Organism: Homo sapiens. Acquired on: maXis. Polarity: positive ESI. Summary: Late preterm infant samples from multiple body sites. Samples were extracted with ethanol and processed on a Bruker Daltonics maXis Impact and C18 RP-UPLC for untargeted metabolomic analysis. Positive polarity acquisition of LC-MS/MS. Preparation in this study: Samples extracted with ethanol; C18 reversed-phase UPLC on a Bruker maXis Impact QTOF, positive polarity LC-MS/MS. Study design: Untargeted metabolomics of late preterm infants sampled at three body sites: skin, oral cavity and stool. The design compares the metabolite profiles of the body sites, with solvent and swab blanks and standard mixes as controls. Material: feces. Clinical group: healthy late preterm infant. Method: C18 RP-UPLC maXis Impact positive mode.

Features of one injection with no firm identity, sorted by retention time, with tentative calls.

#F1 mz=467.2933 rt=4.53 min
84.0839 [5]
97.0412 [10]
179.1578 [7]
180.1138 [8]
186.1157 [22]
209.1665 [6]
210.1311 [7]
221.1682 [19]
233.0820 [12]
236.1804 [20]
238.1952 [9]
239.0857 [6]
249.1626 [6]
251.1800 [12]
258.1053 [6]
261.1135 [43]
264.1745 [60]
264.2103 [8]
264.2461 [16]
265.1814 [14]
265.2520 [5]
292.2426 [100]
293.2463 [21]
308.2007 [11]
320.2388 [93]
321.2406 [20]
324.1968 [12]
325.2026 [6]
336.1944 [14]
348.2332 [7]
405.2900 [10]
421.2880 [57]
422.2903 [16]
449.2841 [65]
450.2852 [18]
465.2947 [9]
Neutral losses: H2O to 449.2841, CH2O2 to 421.2880. Candidate ion formulas, none certain: C28H39N2O4+ (100% of fragment height). Top candidate: [M+H]+ of C28H38N2O4. Assuming C28H39N2O4+: fragments: 449.2841 C28H37N2O3+, 421.2880 C27H37N2O2+, 405.2900 C27H37N2O+, 348.2332 C24H30NO+, 336.1944 C22H26NO2+, 324.1968 C21H26NO2+, 320.2388 C23H30N+, 308.2007 C21H26NO+, 265.1814 C16H25O3+, 264.1745 C19H22N+, 261.1135 C15H17O4+, 251.1800 C19H23+, 239.0857 C19H11+, 233.0820 C13H13O4+, 221.1682 C13H21N2O+, 210.1311 C15H16N+, 209.1665 C12H21N2O+, 97.0412 C4H5N2O+.

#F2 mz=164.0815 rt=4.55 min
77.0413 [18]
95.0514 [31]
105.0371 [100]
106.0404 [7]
Tentative composition C8H10N3O+. Some main peaks are unassigned, so the spectrum may be mixed.

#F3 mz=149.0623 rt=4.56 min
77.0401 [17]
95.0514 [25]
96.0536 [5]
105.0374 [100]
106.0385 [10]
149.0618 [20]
By mass alone: 95.0514 C6H7O+. Candidate ion formulas, none certain: C6H13O2S+ (78% of fragment height).

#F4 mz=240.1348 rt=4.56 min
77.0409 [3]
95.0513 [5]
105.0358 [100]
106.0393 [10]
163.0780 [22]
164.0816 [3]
Candidate ion formulas, none certain: C11H18N3O3+ (72% of fragment height). Top candidate: [M+H]+ of C11H17N3O3. Assuming C11H18N3O3+: assigned ions: 105.0358 C7H5O+, 95.0513 C6H7O+.

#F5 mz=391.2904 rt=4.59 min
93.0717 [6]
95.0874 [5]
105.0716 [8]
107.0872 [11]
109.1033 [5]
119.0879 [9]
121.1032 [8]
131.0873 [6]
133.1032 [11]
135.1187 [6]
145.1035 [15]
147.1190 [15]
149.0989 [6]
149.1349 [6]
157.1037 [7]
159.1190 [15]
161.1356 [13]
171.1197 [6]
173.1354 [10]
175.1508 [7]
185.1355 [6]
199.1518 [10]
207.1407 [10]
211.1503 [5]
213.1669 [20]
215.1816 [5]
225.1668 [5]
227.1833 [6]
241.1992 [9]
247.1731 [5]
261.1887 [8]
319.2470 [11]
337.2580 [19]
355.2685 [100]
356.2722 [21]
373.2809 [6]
Neutral losses: 2 H2O to 355.2685, 3 H2O to 337.2580. By mass alone: 149.1349 C11H17+, 135.1187 C10H15+, 121.1032 C9H13+, 109.1033 C8H13+, 107.0872 C8H11+, 95.0874 C7H11+, 93.0717 C7H9+. Candidate ion formulas, none certain: C21H43O4S+ (100% of fragment height).

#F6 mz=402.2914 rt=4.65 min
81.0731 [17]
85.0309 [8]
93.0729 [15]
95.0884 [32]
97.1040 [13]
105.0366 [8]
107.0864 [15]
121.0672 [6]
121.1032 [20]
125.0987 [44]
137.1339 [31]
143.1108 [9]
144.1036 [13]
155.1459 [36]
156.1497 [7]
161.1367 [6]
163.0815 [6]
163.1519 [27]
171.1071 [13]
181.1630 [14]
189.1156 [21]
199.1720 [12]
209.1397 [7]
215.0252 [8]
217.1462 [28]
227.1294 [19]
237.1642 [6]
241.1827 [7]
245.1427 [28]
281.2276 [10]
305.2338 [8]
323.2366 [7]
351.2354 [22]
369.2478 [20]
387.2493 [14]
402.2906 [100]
By mass alone: 137.1339 C10H17+, 121.1032 C9H13+.

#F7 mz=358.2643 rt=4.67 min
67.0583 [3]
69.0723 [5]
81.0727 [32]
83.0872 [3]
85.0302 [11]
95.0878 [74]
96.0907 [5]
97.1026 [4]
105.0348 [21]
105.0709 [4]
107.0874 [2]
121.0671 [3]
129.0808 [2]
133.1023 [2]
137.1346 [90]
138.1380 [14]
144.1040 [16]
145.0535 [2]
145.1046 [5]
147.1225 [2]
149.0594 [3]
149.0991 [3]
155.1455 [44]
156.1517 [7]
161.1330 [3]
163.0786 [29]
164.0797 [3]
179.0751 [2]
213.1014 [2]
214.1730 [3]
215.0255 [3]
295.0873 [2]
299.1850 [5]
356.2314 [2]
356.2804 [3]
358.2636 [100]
By mass alone: 155.1455 C10H19O+, 137.1346 C10H17+, 95.0878 C7H11+, 85.0302 C4H5O2+.

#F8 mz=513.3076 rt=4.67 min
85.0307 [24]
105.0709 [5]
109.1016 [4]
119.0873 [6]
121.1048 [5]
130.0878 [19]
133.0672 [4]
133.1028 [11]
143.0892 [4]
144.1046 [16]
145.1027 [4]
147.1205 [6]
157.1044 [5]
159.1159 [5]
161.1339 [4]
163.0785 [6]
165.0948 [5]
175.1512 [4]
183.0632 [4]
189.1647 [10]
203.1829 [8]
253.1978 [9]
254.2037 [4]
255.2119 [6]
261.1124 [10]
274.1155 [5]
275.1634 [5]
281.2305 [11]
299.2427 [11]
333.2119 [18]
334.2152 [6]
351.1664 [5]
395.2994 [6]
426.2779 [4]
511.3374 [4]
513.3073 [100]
By mass alone: 85.0307 C4H5O2+.

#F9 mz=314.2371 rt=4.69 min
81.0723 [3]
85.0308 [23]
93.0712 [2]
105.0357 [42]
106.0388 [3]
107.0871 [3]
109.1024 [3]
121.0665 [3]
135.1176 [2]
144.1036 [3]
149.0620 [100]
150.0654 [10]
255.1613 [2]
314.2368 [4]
Tentative composition C17H32NO4+. A better scan would help confirm this.
Annotated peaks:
- 314.2368 = precursor
- 149.0620 = C9H9O2+
- 105.0357 = C7H5O+

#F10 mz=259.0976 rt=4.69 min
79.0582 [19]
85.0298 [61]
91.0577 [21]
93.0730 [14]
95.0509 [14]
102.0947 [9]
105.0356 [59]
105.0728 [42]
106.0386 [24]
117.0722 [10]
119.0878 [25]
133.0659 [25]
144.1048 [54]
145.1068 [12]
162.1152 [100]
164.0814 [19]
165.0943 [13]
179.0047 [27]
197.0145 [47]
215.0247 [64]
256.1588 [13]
Tentative composition C13H16NaO4+. Another ion of the same compound would help confirm this. Some main peaks are unassigned, so the spectrum may be mixed.

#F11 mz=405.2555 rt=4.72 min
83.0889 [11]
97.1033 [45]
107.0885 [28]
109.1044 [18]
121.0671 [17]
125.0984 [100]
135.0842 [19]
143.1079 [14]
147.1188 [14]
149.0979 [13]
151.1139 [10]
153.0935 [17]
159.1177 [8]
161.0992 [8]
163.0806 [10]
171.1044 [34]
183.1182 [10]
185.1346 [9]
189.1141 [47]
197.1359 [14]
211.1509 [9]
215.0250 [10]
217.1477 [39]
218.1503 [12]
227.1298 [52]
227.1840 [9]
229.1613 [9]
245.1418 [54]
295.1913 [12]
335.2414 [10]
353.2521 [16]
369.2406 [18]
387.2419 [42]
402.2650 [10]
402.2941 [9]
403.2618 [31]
By mass alone: 125.0984 C8H13O+, 97.1033 C7H13+.

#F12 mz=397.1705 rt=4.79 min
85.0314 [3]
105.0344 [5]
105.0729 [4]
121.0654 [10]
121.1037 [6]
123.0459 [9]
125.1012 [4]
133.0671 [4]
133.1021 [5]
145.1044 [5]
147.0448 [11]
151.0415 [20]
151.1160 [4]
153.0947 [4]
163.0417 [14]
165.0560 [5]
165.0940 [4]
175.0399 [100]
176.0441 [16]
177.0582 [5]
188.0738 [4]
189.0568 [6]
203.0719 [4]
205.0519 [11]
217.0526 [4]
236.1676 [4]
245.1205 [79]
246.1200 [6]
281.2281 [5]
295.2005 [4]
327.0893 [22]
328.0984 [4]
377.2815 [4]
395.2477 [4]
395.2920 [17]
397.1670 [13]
Tentative composition C23H25O6+.
Annotated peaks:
- 397.1670 = precursor
- 327.0893 = C18H15O6+
- 245.1205 = C15H17O3+
- 217.0526 = C12H9O4+
- 205.0519 = C11H9O4+
- 189.0568 = C11H9O3+
- 175.0399 = C10H7O3+
- 165.0560 = C9H9O3+
- 151.0415 = C8H7O3+
- 147.0448 = C9H7O2+
- 133.1021 = C10H13+
- 123.0459 = C7H7O2+
- 121.0654 = C8H9O+
- 105.0344 = C7H5O+

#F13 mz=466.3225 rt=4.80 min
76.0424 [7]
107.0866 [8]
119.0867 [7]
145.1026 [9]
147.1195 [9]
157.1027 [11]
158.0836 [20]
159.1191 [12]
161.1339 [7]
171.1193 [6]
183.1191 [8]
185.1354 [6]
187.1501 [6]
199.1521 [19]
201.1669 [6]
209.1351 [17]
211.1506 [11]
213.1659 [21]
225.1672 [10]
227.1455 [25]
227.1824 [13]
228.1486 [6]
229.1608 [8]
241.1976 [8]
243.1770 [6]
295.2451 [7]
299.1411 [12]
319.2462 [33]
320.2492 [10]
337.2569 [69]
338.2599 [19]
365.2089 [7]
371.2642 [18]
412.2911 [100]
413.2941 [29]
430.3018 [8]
[M+H]+ of C26H43NO6, probably glycocholic acid, CC(CCC(=O)NCC(=O)O)C1CCC2C3C(O)CC4CC(O)CCC4(C)C3CC(O)C12C.
Annotated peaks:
- 430.3018 = C26H40NO4+
- 412.2911 = C26H38NO3+
- 371.2642 = C24H35O3+
- 243.1770 = C17H23O+
- 241.1976 = C18H25+
- 229.1608 = C16H21O+
- 227.1824 = C17H23+
- 227.1455 = C16H19O+
- 225.1672 = C17H21+
- 213.1659 = C16H21+
- 211.1506 = C16H19+
- 209.1351 = C16H17+
- 201.1669 = C15H21+
- 187.1501 = C14H19+
- 185.1354 = C14H17+
- 183.1191 = C14H15+
- 171.1193 = C13H15+
- 161.1339 = C12H17+
- 159.1191 = C12H15+
- 158.0836 = C7H12NO3+ (piece *C(C)CCC(=O)NCC(=O)O)
- 157.1027 = C12H13+
- 145.1026 = C11H13+
- 119.0867 = C9H11+
- 107.0866 = C8H11+
Candidates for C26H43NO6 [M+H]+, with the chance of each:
- glycocholic acid, CC(CCC(=O)NCC(=O)O)C1CCC2C3C(O)CC4CC(O)CCC4(C)C3CC(O)C12C 87%
- not listed 13%

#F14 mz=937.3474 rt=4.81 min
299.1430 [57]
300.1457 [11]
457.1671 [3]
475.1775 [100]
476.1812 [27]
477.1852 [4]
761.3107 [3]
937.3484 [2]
Tentatively Bilirubin diglucuronide, C=CC1=C(C)C(=Cc2[nH]c(Cc3[nH]c(C=C4NC(=O)C(C)=C4C=C)c(C)c3CCC(=O)OC3OC(C(=O)O)C(O)C(O)C3O)c(CCC(=O)OC3OC(C(=O)O)C(O)C(O)C3O)c2C)NC1=O or a related isomer (C45H52N4O18, [M+H]+).
Candidates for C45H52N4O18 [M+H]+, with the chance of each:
- Bilirubin diglucuronide, C=CC1=C(C)C(=Cc2[nH]c(Cc3[nH]c(C=C4NC(=O)C(C)=C4C=C)c(C)c3CCC(=O)OC3OC(C(=O)O)C(O)C(O)C3O)c(CCC(=O)OC3OC(C(=O)O)C(O)C(O)C3O)c2C)NC1=O 30%
- C=CC1=C(C)C(OC(=O)C2OC(O)C(O)C(O)C2O)=NC1=Cc1[nH]c(Cc2[nH]c(C=C3N=C(OC(=O)C4OC(O)C(O)C(O)C4O)C(C=C)=C3C)c(C)c2CCC(=O)O)c(CCC(=O)O)c1C 4%
- not listed 66%

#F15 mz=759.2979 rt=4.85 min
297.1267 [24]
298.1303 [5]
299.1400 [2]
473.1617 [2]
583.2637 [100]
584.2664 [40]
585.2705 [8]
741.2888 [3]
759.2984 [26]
Tentative composition C39H43N4O12+. A better scan would help confirm this.
